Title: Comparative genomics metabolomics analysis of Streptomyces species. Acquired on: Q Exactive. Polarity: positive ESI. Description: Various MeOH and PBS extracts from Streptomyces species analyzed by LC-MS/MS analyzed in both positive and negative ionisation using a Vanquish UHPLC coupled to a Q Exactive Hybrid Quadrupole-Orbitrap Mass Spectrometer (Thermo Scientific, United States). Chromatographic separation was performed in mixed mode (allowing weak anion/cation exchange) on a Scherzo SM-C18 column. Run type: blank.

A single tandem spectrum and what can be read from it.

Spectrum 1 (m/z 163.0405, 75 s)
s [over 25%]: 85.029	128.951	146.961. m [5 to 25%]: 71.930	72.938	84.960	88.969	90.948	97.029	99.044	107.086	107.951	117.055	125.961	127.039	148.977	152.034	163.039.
Fragments with one fitting formula: 99.044 C5H7O2+, 97.029 C5H5O2+, 85.029 C4H5O2+.
